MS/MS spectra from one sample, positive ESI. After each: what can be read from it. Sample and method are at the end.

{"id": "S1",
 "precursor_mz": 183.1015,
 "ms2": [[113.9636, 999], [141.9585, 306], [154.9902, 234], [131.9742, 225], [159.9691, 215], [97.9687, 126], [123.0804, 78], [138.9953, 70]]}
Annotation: Likely inorganic or metal-containing ion. Retention time: 14.3 min.

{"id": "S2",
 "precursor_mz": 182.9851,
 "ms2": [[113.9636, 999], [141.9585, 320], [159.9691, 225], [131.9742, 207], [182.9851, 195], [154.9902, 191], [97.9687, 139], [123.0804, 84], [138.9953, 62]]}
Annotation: Likely inorganic or metal-containing ion. Retention time: 14.3 min.

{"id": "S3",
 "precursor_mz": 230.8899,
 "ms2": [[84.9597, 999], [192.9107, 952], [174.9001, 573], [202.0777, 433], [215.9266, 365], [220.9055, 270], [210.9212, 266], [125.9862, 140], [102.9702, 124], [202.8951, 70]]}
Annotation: Likely inorganic or metal-containing ion. A better scan would help confirm this. Retention time: 14.3 min.

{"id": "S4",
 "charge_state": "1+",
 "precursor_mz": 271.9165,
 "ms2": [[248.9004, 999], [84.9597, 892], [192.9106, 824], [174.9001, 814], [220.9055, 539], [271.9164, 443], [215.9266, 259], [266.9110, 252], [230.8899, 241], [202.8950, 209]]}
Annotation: Likely inorganic or metal-containing ion. Retention time: 14.3 min.

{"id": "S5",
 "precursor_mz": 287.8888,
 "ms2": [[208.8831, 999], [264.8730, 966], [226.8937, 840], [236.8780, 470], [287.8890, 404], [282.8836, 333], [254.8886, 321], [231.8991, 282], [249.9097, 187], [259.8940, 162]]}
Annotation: Likely inorganic or metal-containing ion. Retention time: 14.4 min.

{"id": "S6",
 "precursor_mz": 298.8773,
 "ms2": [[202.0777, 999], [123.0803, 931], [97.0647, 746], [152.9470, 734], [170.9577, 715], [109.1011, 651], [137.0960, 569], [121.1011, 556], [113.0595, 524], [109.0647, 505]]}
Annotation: Likely inorganic or metal-containing ion. A better scan would help confirm this. Retention time: 14.4 min.

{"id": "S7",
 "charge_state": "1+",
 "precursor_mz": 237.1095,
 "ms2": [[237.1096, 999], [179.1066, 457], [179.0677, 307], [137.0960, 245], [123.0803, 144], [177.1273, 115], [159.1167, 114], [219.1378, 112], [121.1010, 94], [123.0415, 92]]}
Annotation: Ion formula probably C11H18NaO4+. The call may need more than this one scan. Retention time: 14.4 min.

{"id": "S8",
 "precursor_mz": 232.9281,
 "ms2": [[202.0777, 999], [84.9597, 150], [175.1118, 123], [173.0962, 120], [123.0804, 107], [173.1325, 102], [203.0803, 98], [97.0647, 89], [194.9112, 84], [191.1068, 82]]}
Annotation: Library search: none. No confident formula. Retention time: 14.4 min.

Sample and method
Source given for the study: environmental samples
Extract: PPL solid-phase extraction
Method: laboratory 19
Material: marine dissolved organic matter, PPL extract
Study: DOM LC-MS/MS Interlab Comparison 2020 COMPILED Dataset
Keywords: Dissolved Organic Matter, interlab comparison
